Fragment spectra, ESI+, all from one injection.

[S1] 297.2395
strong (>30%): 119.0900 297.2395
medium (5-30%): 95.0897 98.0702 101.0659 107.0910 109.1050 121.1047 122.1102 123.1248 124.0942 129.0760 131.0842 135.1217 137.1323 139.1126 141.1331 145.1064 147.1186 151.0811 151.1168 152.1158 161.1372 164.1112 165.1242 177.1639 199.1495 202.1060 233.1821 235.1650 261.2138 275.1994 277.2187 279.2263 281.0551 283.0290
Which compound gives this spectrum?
Formula: undetermined. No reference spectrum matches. Eluted at 6.4 min.

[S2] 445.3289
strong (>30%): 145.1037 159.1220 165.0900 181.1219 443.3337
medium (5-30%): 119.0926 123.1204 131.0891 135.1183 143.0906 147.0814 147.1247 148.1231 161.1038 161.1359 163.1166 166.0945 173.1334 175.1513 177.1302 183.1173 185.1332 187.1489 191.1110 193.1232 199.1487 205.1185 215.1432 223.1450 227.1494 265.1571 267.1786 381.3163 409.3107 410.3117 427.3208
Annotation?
Tentative composition C28H45O4+. Much of the strong signal is not assigned to this ion. Eluted at 6.8 min.

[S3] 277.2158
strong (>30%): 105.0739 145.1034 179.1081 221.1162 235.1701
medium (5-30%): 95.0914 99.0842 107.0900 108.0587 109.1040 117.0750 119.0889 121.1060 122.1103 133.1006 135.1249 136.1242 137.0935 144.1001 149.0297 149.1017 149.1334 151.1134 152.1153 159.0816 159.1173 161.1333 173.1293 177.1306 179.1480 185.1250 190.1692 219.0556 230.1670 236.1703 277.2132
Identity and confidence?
The ion is C18H29O2+. Much of the strong signal is not assigned to this ion. Eluted at 6.2 min.

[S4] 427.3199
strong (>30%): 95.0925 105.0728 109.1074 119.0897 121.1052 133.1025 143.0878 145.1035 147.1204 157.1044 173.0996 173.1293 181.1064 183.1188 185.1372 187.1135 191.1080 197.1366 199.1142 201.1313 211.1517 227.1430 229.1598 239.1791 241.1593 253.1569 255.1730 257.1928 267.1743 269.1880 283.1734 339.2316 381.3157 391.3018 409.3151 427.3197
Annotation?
The ion is C28H43O3+. Much of the strong signal is not assigned to this ion. Eluted at 6.8 min.

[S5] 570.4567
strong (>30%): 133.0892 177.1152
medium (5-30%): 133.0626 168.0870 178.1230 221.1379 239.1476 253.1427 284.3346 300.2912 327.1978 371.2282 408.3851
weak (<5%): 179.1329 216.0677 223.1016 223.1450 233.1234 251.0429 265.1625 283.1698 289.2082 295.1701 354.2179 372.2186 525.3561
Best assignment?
Tentative composition C29H64NO9+. Eluted at 7.0 min.
Annotated peaks: 408.3851 C26H50NO2+; 371.2282 C16H35O9+; 300.2912 C18H38NO2+; 284.3346 C19H42N+; 221.1379 C10H21O5+; 178.1230 C11H16NO+; 177.1152 C11H15NO+•; 168.0870 C5H14NO5+

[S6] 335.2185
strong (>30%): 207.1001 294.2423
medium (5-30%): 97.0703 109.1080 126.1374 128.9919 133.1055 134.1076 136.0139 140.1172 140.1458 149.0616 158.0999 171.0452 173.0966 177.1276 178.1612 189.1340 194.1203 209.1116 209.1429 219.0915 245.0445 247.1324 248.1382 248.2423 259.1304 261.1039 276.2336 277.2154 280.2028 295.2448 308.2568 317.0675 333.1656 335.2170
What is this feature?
Tentative composition C18H32NaO4+. Much of the strong signal is not assigned to this ion. Eluted at 6.2 min.

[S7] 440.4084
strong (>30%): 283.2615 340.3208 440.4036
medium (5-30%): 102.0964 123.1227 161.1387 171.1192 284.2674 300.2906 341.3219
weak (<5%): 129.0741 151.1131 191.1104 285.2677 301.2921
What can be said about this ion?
The ion is C27H54NO3+. This scan alone may not settle the call. Eluted at 6.8 min.

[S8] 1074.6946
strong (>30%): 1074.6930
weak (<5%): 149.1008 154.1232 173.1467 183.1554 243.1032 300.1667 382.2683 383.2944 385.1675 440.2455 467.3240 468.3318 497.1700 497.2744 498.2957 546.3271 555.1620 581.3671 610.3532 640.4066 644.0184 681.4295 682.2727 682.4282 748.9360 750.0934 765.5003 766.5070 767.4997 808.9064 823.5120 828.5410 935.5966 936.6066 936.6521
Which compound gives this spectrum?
Tentatively CCCCCCCC(=O)NC(C)(CC)C(=O)NCC(=O)NC(C(=O)NC(C)(C)C(=O)NCC(=O)NCC(=O)NC(C(=O)NC(C)(C)C(=O)NCC(=O)NC(C(=O)NC(CO)CC(C)C)C(C)CC)C(C)C)C(C)C or a related isomer (C51H93N11O12, [M+Na]+). Another ion of the same compound would help confirm this. Eluted at 6.4 min.
Annotated peaks: 1074.6930 precursor; 682.2727 C24H39N10NaO12+•; 154.1232 C9H16NO+

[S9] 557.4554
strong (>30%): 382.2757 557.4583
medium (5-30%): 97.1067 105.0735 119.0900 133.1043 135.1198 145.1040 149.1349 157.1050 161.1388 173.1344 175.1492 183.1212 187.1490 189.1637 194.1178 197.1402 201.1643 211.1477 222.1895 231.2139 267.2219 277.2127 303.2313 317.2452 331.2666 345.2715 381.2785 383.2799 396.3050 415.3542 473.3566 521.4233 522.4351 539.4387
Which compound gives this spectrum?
Tentative composition C36H61O4+. Much of the strong signal is not assigned to this ion. Eluted at 6.1 min.

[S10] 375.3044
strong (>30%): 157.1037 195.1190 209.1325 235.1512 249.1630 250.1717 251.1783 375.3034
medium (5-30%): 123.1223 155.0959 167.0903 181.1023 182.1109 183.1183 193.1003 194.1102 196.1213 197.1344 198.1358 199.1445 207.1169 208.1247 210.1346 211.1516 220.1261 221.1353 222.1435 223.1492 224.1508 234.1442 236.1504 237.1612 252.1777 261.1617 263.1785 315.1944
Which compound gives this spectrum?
Tentative composition C28H39+. Another ion of the same compound would help confirm this. Eluted at 6.6 min.
Annotated peaks: 375.3034 precursor; 250.1717 C19H22+•; 235.1512 C18H19+; 223.1492 C17H19+; 221.1353 C17H17+; 209.1325 C16H17+; 207.1169 C16H15+; 197.1344 C15H17+; 195.1190 C15H15+; 194.1102 C15H14+•; 183.1183 C14H15+; 182.1109 C14H14+•; 181.1023 C14H13+

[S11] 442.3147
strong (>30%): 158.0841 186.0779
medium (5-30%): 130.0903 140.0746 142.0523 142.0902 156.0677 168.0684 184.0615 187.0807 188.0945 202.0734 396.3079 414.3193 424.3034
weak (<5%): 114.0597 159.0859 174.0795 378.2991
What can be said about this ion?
Tentative composition C24H44NO6+. This scan alone may not settle the call. Eluted at 6.4 min.
Annotated peaks: 202.0734 C8H12NO5+; 186.0779 C8H12NO4+; 184.0615 C8H10NO4+

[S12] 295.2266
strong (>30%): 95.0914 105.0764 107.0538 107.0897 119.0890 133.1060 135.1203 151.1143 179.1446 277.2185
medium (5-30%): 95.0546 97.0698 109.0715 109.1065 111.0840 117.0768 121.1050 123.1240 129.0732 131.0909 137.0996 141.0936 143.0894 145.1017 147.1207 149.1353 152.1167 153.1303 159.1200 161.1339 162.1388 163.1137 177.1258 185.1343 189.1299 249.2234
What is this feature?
The ion is C18H31O3+. This scan alone may not settle the call. Much of the strong signal is not assigned to this ion. Eluted at 6.2 min.

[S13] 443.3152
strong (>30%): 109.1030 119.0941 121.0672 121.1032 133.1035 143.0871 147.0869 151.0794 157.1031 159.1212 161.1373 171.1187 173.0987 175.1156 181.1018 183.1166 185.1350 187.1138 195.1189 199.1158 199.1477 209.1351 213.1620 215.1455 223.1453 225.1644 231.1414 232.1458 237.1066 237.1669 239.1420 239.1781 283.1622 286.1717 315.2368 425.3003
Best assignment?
Tentative composition C28H43O4+. Eluted at 6.9 min.

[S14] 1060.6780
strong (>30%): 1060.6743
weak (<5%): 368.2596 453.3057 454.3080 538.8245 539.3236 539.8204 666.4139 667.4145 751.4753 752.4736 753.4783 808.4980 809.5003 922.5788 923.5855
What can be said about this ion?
Likely formula C50H91N11O12 ([M+Na]+, ion C50H91N11NaO12+). Class: Polypeptides. Another ion of the same compound would help confirm this. Eluted at 6.2 min.

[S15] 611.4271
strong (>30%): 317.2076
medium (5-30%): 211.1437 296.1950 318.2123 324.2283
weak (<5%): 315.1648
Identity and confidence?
The ion is C36H60NaO6+. Another ion of the same compound would help confirm this. Eluted at 6.2 min.

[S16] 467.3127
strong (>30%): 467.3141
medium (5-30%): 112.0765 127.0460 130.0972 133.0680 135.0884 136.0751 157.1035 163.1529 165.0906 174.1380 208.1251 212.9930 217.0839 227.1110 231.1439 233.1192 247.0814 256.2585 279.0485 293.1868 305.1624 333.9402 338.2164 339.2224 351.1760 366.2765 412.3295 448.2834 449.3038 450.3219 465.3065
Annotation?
Tentative composition C28H44NaO4+. Another ion of the same compound would help confirm this. Eluted at 6.8 min.

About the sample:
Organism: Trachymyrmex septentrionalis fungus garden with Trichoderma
Acquired on: impact
Sample: extract: dichloromethane-methanol 2:1; material: fungus garden; treatment: Trichoderma sp. JKS1884
Title: Trachymyrmex septentrionalis fungus garden colonized with Trichoderma sp JKS1879 JKS1921 and JKS1884
MassIVE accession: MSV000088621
